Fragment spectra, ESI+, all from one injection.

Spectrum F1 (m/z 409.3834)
69.0710 ... 202 (C5H9+)
81.0710 ... 560 (C6H9+)
93.0709 ... 150 (C7H9+)
95.0865 ... 1000 (C7H11+)
107.0864 ... 269 (C8H11+)
109.1021 ... 829 (C8H13+)
121.1019 ... 301
123.1177 ... 454 (C9H15+)
135.1176 ... 270 (C10H15+)
137.1332 ... 353 (C10H17+)
149.1332 ... 416 (C11H17+)
163.1488 ... 292 (C12H19+)
177.1650 ... 136 (C13H21+)
191.1804 ... 297 (C14H23+)
219.2119 ... 238 (C16H27+)
259.2437 ... 134 (C19H31+)
271.2438 ... 171 (C20H31+)
409.3855 ... 816 (precursor)
Result: Ion formula C30H49+; adduct and structure open. A better scan would help confirm this. It comes off at 8.4 min.

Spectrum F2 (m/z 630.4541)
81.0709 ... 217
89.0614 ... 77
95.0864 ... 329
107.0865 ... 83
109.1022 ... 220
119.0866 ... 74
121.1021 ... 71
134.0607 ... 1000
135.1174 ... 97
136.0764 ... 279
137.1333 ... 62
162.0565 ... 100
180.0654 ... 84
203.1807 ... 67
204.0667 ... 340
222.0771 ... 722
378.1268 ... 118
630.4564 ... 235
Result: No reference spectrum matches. Tentative formulas, best first: C41H60NO4+ (84% of fragment height). Small ions: 137.1333 C10H17+, 136.0764 C8H10NO+, 135.1174 C10H15+, 119.0866 C9H11+, 109.1022 C8H13+, 107.0865 C8H11+, 95.0864 C7H11+, 81.0709 C6H9+. It comes off at 8.1 min.

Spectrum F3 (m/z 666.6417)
57.0710 ... 40 (C4H9+)
69.0711 ... 25
71.0865 ... 32
81.0708 ... 28
83.0864 ... 21
85.1021 ... 21
95.0865 ... 21
105.0703 ... 18
107.0870 ... 18
206.8576 ... 17
311.2954 ... 1000 (C20H39O2+)
339.8917 ... 16
378.0825 ... 23
378.1214 ... 24
666.6398 ... 666 (precursor)
Result: Tentatively dimethylbis[2-(octadecanoyloxy)ethyl]azanium, CCCCCCCCCCCCCCCCCC(=O)OCC[N+](C)(C)CCOC(=O)CCCCCCCCCCCCCCCCC or a related isomer (C42H84NO4, [M]+). It comes off at 7.1 min.
Structure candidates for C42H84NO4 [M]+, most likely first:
0.58 dimethylbis[2-(octadecanoyloxy)ethyl]azanium, CCCCCCCCCCCCCCCCCC(=O)OCC[N+](C)(C)CCOC(=O)CCCCCCCCCCCCCCCCC
0.42 not listed

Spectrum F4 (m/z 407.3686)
69.0708 ... 143 (C5H9+)
81.0708 ... 219 (C6H9+)
95.0865 ... 363 (C7H11+)
105.0704 ... 93 (C8H9+)
107.0864 ... 304 (C8H11+)
109.1020 ... 380 (C8H13+)
119.0862 ... 215 (C9H11+)
121.1015 ... 265
123.1177 ... 88 (C9H15+)
133.1021 ... 192 (C10H13+)
135.1174 ... 215 (C10H15+)
147.1175 ... 282 (C11H15+)
161.1331 ... 198 (C12H17+)
203.1799 ... 464 (C15H23+)
212.1192 ... 83
213.1223 ... 163
217.1964 ... 160 (C16H25+)
407.3697 ... 1000 (precursor)
Result: Ion formula C30H47+; adduct and structure open. A better scan would help confirm this. It comes off at 7.5 min.

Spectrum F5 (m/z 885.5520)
69.0708 ... 23
83.0865 ... 37
97.1019 ... 16
445.2044 ... 17
446.2118 ... 38
447.2197 ... 62
473.1996 ... 60
474.2068 ... 100
475.2127 ... 114
519.2416 ... 176 (C32H31N4O3+)
546.2270 ... 18
547.2360 ... 1000 (C33H31N4O4+)
575.2284 ... 14
579.2618 ... 147 (C34H35N4O5+)
606.2483 ... 184 (C35H34N4O6+•)
607.2572 ... 594 (C35H35N4O6+)
857.5651 ... 19
885.5536 ... 708 (precursor)
Result: Tentatively Pheophytin-b, C=Cc1c(C)c2cc3nc(c4c5[nH]c(cc6nc(cc1[nH]2)C(C=O)=C6CC)c(C)c5C(=O)C4C(=O)OC)C(CCC(=O)OCC=C(C)CCCC(C)CCCC(C)CCCC(C)C)C3C or a related isomer (C55H72N4O6, [M+H]+). It comes off at 7.6 min.
Structure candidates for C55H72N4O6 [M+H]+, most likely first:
0.65 Pheophytin-b, C=Cc1c(C)c2cc3nc(c4c5[nH]c(cc6nc(cc1[nH]2)C(C=O)=C6CC)c(C)c5C(=O)C4C(=O)OC)C(CCC(=O)OCC=C(C)CCCC(C)CCCC(C)CCCC(C)C)C3C
0.35 not listed

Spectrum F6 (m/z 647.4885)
83.8991 ... 59
111.1476 ... 58
184.0634 ... 61
202.9476 ... 62
205.1216 ... 59 (C11H18NaO2+)
262.2012 ... 57
515.7373 ... 65
517.8119 ... 64
519.3682 ... 1000 (C29H52NaO6+)
539.2483 ... 58
544.2014 ... 58
559.3989 ... 259 (C32H56NaO6+ (C5H12O lost))
616.1136 ... 61
647.4924 ... 784 (precursor)
Result: Best ion formula, uncertain: C37H68NaO7+. A better scan would help confirm this. It comes off at 7.6 min.
Structure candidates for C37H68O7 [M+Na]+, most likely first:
0.07 Squamoxinone, CCCCCCCCCCCCC(O)C1CCC(C(O)CCCCCC(O)CCCCCCC2CC(CC(C)=O)C(=O)O2)O1
0.04 Dihydrobullatacin, CCCCCCCCCCC(O)C1CCC(C2CCC(C(O)CCCCCCCCCCC(O)CC3CC(C)OC3=O)O2)O1
0.03 CCCCCCCCCCCCCCC(O)C1CCC(C(O)CCCCC(O)CCCCCC2CC(CC(C)=O)C(=O)O2)O1
0.03 CCCCCCCCCCC(O)C1CCC(C2CCC(C(O)CCCCCCCCCCC3CC(CC(C)O)C(=O)O3)O2)O1
0.83 not listed

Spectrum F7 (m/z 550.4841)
67.0552 ... 605 (C5H7+)
79.0550 ... 173 (C6H7+)
81.0708 ... 451 (C6H9+)
82.0660 ... 411 (C5H8N+)
95.0862 ... 467 (C7H11+)
109.1017 ... 316 (C8H13+)
117.0705 ... 224 (C9H9+)
119.0860 ... 163 (C9H11+)
131.0858 ... 221 (C10H11+)
145.1017 ... 216 (C11H13+)
159.1177 ... 152 (C12H15+)
243.2108 ... 447 (C18H27+)
260.2372 ... 1000 (C18H30N+)
270.2439 ... 260 (C16H32NO2+)
272.2592 ... 177 (C16H34NO2+)
368.3173 ... 292 (C22H42NO3+)
514.4627 ... 272 (C34H60NO2+ (2 H2O lost))
532.4732 ... 842 (C34H62NO3+ (H2O lost))
Result: Tentatively the lipid Cer 34:3;O3 (C34H63NO4, [M+H]+). It comes off at 7.0 min.

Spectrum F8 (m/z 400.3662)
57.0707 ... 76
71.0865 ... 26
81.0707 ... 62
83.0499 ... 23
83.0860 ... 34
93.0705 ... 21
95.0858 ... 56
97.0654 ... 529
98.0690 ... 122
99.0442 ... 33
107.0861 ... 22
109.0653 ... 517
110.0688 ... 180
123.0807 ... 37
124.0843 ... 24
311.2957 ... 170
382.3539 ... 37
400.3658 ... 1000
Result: Tentatively campest-4-en-3-one, CC(C)C(C)CCC(C)C1CCC2C3CCC4=CC(=O)CCC4(C)C3CCC12C (C28H46O, [M+H]+). What was isolated is the M+1 isotope of that ion. It comes off at 7.9 min.

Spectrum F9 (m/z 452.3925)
55.0553 ... 93 (C4H7+)
57.0709 ... 94 (C4H9+)
69.0708 ... 203 (C5H9+)
71.0865 ... 44 (C5H11+)
81.0708 ... 45 (C6H9+)
83.0498 ... 20
83.0864 ... 626 (C6H11+)
89.0605 ... 84
97.0655 ... 278 (C6H9O+)
97.1018 ... 68 (C7H13+)
109.0653 ... 247 (C7H9O+)
123.0805 ... 18
133.0860 ... 32
139.1478 ... 11
239.1484 ... 60
378.1064 ... 11
411.3625 ... 1000
452.3891 ... 24
Result: Best ion formula, uncertain: C24H54NO6+. A better scan would help confirm this. It comes off at 7.9 min.

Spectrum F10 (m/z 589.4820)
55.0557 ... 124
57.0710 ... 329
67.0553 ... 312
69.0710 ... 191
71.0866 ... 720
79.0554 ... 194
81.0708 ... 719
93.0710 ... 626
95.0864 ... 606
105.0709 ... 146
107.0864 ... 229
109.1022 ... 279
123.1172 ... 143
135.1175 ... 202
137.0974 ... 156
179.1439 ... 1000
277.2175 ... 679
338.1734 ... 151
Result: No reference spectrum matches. Tentative formulas, best first: C37H65O5+ (90% of fragment height). If C37H65O5+: fragment formulas: 277.2175 C18H29O2+, 179.1439 C12H19O+, 137.0974 C9H13O+, 135.1175 C10H15+, 123.1172 C9H15+, 109.1022 C8H13+, 107.0864 C8H11+, 105.0709 C8H9+, 95.0864 C7H11+, 93.0710 C7H9+, 81.0708 C6H9+, 79.0554 C6H7+, 71.0866 C5H11+, 69.0710 C5H9+, 67.0553 C5H7+, 57.0710 C4H9+. It comes off at 7.7 min.

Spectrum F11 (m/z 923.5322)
91.9795 ... 26
180.9065 ... 19
517.1271 ... 22 (C30H22NaO7+)
551.2070 ... 343
569.2181 ... 31
595.1966 ... 43 (C34H28N4NaO5+)
601.2424 ... 45 (C34H34N4NaO5+)
627.2220 ... 29 (C35H32N4NaO6+)
645.2333 ... 247
857.8521 ... 26
923.5271 ... 1000 (precursor)
Result: Likely formula C55H72N4O7 ([M+Na]+, ion C55H72N4NaO7+). This ion alone may not settle the call. It comes off at 7.3 min.

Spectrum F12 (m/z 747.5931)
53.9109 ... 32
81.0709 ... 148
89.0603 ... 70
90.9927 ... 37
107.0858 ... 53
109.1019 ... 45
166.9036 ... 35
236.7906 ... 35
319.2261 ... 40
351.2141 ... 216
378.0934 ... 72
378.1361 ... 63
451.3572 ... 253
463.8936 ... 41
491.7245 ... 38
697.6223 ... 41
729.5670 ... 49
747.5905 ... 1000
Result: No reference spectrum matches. No formula scored well. Small ions: 109.1019 C8H13+, 107.0858 C8H11+, 89.0603 C4H9O2+, 81.0709 C6H9+. It comes off at 8.2 min.

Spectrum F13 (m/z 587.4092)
67.0552 ... 28
81.0705 ... 59 (C6H9+)
89.9738 ... 30
91.0552 ... 29
91.9788 ... 44
95.0863 ... 136 (C7H11+)
109.1015 ... 129 (C8H13+)
110.1044 ... 38
119.0497 ... 38 (C8H7O+)
121.1007 ... 29
133.1015 ... 32 (C10H13+)
147.0442 ... 733 (C9H7O2+)
155.1064 ... 53 (C9H15O2+)
173.1174 ... 160 (C9H17O3+)
331.1920 ... 41 (C20H27O4+)
423.3626 ... 106 (C30H47O+)
499.3770 ... 50
587.4108 ... 1000 (precursor)
Result: Best ion formula, uncertain: C39H55O4+. It comes off at 7.2 min.

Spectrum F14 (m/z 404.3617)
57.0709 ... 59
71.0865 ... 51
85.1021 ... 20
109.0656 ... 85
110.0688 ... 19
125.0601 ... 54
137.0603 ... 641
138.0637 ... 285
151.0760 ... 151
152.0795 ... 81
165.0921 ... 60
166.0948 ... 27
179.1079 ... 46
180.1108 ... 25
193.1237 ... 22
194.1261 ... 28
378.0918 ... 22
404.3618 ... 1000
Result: Best ion formula, uncertain: C27H47O2+. What was isolated is the M+1 isotope of that ion. It comes off at 7.6 min.

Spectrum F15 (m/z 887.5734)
433.2450 ... 27 (C22H33N4O5+)
447.2185 ... 30
459.2176 ... 118
460.2262 ... 75 (C27H30N3O4+)
461.2358 ... 81
473.2361 ... 72
487.2523 ... 52
505.2219 ... 30 (C28H31N3O6+•)
515.2455 ... 34
517.2633 ... 20
519.2440 ... 17 (C32H31N4O3+)
533.2581 ... 125 (C33H33N4O3+)
547.2747 ... 22 (C34H35N4O3+)
575.2692 ... 41 (C35H35N4O4+)
593.2781 ... 50 (C35H37N4O5+)
809.5446 ... 25
827.5512 ... 92 (C53H71N4O4+ (C2H4O2 lost))
887.5718 ... 1000 (precursor)
Result: Best ion formula, uncertain: C55H75N4O6+. Class: Tetrapyrroles and derivatives. It comes off at 7.3 min.

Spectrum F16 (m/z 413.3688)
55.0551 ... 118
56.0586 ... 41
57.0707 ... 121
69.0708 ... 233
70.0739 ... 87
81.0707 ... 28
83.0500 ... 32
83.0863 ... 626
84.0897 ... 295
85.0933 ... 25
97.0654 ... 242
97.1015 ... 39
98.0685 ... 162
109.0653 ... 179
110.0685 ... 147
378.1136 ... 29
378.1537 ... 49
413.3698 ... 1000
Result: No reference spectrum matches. No formula scored well. Small ions: 109.0653 C7H9O+, 97.1015 C7H13+, 97.0654 C6H9O+, 83.0863 C6H11+, 83.0500 C5H7O+, 69.0708 C5H9+, 57.0707 C4H9+, 55.0551 C4H7+. It comes off at 7.9 min.

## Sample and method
Organism or sample type: Bruguiera cylindrica
Acquired on: Q Exactive
Study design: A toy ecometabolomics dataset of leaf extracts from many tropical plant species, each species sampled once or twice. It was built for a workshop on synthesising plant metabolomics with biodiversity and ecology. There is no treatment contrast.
Method: Q Exactive, reverse phase C18, ESI positive
Extract: ethyl acetate (100%)
Material: leaves
Data set: sdiv ecometabolomics toydataset
